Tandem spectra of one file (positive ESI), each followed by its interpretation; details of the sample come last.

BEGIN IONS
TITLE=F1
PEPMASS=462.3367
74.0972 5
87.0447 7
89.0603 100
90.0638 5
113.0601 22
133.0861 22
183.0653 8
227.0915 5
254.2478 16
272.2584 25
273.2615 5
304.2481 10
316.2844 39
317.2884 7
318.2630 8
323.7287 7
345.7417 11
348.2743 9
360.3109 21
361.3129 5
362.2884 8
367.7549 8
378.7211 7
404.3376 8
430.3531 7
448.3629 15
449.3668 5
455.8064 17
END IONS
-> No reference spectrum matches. No confident formula. Fragments with one fitting formula: 113.0601 C6H9O2+, 89.0603 C4H9O2+, 87.0447 C4H7O2+, 74.0972 C4H12N+. RT 691 s.

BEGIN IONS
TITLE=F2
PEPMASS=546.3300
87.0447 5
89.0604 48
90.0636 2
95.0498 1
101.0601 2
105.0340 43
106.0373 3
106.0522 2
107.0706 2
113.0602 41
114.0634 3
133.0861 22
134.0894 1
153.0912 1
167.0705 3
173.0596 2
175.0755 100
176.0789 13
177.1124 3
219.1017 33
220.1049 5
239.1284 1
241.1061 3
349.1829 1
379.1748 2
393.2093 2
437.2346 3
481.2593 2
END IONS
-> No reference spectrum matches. No confident formula. Fragments with one fitting formula: 113.0602 C6H9O2+, 89.0604 C4H9O2+, 87.0447 C4H7O2+. RT 704 s.

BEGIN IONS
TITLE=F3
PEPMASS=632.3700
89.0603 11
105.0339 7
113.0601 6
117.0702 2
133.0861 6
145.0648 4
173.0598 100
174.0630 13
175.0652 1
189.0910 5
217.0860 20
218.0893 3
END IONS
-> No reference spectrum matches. No confident formula. Fragments with one fitting formula: 113.0601 C6H9O2+, 89.0603 C4H9O2+. RT 686 s.

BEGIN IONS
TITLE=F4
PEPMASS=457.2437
73.0291 2
89.0603 7 C4H9O2+
105.0339 61 C7H5O+
106.0372 5
113.0601 1
131.0858 1
133.0860 2
147.0805 1
175.0755 100 C11H11O2+
176.0787 13
219.1016 27 C13H15O3+
220.1049 4
END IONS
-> Tentative composition C23H37O9+. This ion alone may not settle the call. RT 701 s.

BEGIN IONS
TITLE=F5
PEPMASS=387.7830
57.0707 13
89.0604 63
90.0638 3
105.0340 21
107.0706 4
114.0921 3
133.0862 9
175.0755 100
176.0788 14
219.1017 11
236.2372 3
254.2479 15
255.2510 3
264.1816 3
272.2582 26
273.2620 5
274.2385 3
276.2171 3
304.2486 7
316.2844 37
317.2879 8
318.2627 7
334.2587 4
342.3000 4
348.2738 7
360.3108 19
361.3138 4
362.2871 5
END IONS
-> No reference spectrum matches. No confident formula. Fragments with one fitting formula: 89.0604 C4H9O2+, 57.0707 C4H9+. RT 694 s.

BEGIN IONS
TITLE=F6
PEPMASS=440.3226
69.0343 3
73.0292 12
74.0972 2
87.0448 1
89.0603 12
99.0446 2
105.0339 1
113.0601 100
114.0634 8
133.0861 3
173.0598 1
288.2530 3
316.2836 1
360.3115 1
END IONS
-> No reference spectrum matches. Formula candidates: C21H46NO8+ (88% of fragment height). Top candidate: [M+NH4]+ of C21H42O8. Under C21H46NO8+: fragment formulas: 113.0601 C6H9O2+, 89.0603 C4H9O2+, 73.0292 C3H5O2+. RT 695 s.

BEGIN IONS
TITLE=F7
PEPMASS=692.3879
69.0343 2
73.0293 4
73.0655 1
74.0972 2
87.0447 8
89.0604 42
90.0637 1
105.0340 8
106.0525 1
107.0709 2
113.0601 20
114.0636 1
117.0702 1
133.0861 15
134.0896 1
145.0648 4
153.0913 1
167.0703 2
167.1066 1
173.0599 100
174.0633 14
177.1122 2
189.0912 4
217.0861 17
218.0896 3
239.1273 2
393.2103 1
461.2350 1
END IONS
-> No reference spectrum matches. No confident formula. Fragments with one fitting formula: 113.0601 C6H9O2+, 89.0604 C4H9O2+, 87.0447 C4H7O2+. RT 689 s.

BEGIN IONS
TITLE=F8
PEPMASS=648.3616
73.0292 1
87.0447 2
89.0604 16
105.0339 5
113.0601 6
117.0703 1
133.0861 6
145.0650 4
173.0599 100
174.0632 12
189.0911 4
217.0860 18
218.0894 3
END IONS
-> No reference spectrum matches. No confident formula. Fragments with one fitting formula: 113.0601 C6H9O2+, 89.0604 C4H9O2+. RT 688 s.

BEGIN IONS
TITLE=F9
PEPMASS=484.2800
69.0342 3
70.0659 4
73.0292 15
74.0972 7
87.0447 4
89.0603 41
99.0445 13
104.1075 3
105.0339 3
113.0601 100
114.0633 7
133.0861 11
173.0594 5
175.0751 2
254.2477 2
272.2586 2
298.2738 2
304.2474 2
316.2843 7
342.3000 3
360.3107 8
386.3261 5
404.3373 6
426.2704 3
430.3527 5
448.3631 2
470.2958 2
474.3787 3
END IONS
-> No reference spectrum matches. No confident formula. Fragments with one fitting formula: 113.0601 C6H9O2+, 99.0445 C5H7O2+, 89.0603 C4H9O2+, 74.0972 C4H12N+, 73.0292 C3H5O2+. RT 696 s.

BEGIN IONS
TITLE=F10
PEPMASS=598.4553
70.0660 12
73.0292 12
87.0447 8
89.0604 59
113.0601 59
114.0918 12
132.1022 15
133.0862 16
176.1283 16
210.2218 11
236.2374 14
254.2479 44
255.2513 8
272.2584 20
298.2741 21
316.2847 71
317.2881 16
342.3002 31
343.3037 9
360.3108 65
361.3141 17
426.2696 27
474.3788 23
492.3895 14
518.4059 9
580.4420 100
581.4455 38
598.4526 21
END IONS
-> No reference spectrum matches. Formula candidates: C30H64NO10+ (78% of fragment height). Top candidate: [M+H]+ of C30H63NO10. Under C30H64NO10+: assigned ions: 580.4420 C30H62NO9+, 518.4059 C28H56NO7+, 492.3895 C26H54NO7+, 426.2696 C19H40NO9+, 360.3108 C20H42NO4+, 316.2847 C18H38NO3+, 298.2741 C18H36NO2+, 272.2584 C16H34NO2+, 254.2479 C16H32NO+, 236.2374 C16H30N+, 210.2218 C14H28N+, 176.1283 C8H18NO3+, 132.1022 C6H14NO2+, 114.0918 C6H12NO+, 113.0601 C6H9O2+, 89.0604 C4H9O2+, 87.0447 C4H7O2+, 73.0292 C3H5O2+, 70.0660 C4H8N+. RT 691 s.

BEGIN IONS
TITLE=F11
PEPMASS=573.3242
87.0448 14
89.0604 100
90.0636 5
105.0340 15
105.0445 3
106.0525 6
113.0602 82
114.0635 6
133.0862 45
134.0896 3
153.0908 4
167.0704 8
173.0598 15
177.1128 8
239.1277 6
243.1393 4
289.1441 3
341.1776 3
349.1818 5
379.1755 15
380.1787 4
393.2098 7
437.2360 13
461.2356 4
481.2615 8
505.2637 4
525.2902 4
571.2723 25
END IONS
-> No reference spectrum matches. No confident formula. Fragments with one fitting formula: 113.0602 C6H9O2+, 89.0604 C4H9O2+, 87.0448 C4H7O2+. RT 708 s.

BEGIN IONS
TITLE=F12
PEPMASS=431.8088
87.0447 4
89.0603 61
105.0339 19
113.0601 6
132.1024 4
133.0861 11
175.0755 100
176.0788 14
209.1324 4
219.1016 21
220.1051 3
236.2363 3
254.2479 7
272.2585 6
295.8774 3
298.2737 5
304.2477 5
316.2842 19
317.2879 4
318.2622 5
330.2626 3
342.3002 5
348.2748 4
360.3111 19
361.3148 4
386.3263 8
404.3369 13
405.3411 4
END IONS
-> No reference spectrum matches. No confident formula. Fragments with one fitting formula: 113.0601 C6H9O2+, 89.0603 C4H9O2+. RT 703 s.

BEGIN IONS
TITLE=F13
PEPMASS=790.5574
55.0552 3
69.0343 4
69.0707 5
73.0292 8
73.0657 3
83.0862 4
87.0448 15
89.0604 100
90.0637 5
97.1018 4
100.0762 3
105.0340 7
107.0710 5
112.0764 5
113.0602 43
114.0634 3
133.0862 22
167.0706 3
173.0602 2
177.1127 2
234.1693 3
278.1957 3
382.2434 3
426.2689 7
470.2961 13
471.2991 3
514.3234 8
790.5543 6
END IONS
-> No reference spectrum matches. No confident formula. Fragments with one fitting formula: 113.0602 C6H9O2+, 89.0604 C4H9O2+, 87.0448 C4H7O2+, 73.0292 C3H5O2+. RT 706 s.

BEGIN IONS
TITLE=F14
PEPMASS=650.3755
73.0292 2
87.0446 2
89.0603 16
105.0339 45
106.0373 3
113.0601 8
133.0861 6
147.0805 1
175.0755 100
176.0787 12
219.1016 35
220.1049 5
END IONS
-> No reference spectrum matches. No confident formula. Fragments with one fitting formula: 113.0601 C6H9O2+, 89.0603 C4H9O2+. RT 701 s.

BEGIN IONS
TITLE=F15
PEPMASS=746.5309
59.0501 3
69.0343 7 C4H5O+
69.0707 2
73.0292 10 C3H5O2+
73.0656 3
74.0971 4
83.0497 3
87.0447 18 C4H7O2+
89.0604 100 C4H9O2+
90.0638 4
97.1019 2
105.0340 10 C7H5O+
106.0522 4
107.0707 4 C4H11O3+
109.0653 2
112.0763 2
113.0602 67 C6H9O2+
114.0635 4
130.0864 3
131.0704 3
133.0862 27
134.0894 1
153.0911 5 C9H13O2+
167.0702 6 C9H11O3+
173.0601 3
426.2701 6 C19H40NO9+
470.2958 5 C21H44NO10+
746.5313 2 precursor
END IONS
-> Tentative composition C36H76NO14+. RT 707 s.
Candidates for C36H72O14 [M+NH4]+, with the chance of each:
- CCCCCCCCCCCC(=O)OCCOCCOCCOCCOCCOCCOCCOCCOCCOCCOCCOCCO (34%)
- not listed (66%)

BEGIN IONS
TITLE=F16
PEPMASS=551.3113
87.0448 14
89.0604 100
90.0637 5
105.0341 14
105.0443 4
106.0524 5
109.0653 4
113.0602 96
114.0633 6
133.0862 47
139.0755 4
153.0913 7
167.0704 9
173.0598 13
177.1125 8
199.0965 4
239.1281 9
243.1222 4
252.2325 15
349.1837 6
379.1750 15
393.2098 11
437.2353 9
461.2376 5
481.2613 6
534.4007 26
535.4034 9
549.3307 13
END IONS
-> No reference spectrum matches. No confident formula. Fragments with one fitting formula: 113.0602 C6H9O2+, 89.0604 C4H9O2+, 87.0448 C4H7O2+. RT 708 s.

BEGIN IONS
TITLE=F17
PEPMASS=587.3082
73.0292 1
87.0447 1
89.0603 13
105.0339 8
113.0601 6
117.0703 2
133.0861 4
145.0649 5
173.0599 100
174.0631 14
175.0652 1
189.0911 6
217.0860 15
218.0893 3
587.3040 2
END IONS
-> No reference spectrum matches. No confident formula. Fragments with one fitting formula: 113.0601 C6H9O2+, 89.0603 C4H9O2+. RT 686 s.

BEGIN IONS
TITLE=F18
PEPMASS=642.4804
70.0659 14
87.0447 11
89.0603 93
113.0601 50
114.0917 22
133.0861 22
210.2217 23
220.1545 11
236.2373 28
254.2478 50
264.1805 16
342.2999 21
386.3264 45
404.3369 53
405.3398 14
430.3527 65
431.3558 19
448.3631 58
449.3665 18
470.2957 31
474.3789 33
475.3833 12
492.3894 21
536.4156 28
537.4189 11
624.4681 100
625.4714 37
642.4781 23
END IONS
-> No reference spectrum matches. No confident formula. Fragments with one fitting formula: 114.0917 C6H12NO+, 113.0601 C6H9O2+, 89.0603 C4H9O2+, 87.0447 C4H7O2+, 70.0659 C4H8N+. RT 697 s.

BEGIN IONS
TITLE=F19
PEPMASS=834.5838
69.0343 6 C4H5O+
69.0706 2
70.0659 4
73.0292 10 C3H5O2+
73.0656 2
74.0975 7
87.0448 18 C4H7O2+
89.0604 100 C4H9O2+
90.0636 4
97.1015 2
103.0396 2
105.0339 9 C7H5O+
107.0708 2
112.0761 2
113.0602 50 C6H9O2+
114.0635 5
131.0703 2
133.0861 30
153.0912 2
167.0704 5 C9H11O3+
173.0599 4
177.1122 4 C8H17O4+
179.1064 2
181.0861 2
426.2708 2
470.2977 2
514.3193 6
558.3494 2
END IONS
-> Tentative composition C40H84NO16+. RT 708 s.
Candidates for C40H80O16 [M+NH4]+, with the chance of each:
- CCCCCCCCCCCC(=O)OCCOCCOCCOCCOCCOCCOCCOCCOCCOCCOCCOCCOCCOCCO (25%)
- not listed (75%)

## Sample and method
Source: Theonella swinhoei
Acquired on: Q Exactive
Run details: strain: yellow chemotype
Data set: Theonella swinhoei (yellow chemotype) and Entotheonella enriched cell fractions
